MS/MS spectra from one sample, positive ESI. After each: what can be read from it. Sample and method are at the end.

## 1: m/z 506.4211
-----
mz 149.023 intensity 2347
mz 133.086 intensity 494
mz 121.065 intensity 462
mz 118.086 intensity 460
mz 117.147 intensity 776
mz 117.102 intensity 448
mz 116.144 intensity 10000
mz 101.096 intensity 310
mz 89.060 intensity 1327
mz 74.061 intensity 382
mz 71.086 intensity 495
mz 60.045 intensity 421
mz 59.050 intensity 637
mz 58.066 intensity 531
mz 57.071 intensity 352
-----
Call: Low-mass fragments fit 116.144 C7H18N+, 89.060 C4H9O2+, 59.050 C3H7O+, 58.066 C3H8N+. RT 4048 s.

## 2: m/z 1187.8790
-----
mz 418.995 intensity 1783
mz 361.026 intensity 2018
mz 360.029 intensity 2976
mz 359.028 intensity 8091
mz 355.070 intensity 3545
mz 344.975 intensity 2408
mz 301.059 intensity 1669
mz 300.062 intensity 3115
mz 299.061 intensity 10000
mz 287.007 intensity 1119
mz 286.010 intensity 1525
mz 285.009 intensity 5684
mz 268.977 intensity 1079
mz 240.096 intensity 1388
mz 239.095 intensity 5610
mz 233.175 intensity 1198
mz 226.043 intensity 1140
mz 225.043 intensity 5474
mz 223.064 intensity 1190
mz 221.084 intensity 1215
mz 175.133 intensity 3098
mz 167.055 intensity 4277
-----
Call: Reads as siloxane background ion. Confidence 0.95. RT 4048 s.

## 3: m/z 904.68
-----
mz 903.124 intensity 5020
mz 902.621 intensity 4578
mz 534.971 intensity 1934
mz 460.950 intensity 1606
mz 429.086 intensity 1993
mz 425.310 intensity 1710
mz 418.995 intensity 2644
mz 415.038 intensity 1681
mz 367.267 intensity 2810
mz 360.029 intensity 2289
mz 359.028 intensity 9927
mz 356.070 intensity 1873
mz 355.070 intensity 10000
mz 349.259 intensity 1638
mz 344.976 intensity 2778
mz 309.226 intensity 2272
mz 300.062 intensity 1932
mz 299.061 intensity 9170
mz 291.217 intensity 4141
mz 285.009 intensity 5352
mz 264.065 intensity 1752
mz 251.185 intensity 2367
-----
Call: Reads as siloxane background ion. Confidence 0.95. RT 4047 s.

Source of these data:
Source: Theonella swinhoei
Acquired on: Q Exactive
Preparation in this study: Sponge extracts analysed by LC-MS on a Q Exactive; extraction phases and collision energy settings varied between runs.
Study design: Extracts of Theonella swinhoei (white chemotype) sponges from Israel and Japan were analysed by LC-MS to study production of theonellamide peptides. Runs cover whole sponge, separated cell fractions and different extraction or acquisition settings.
Title: Theonella swinhoei (white chemotype)
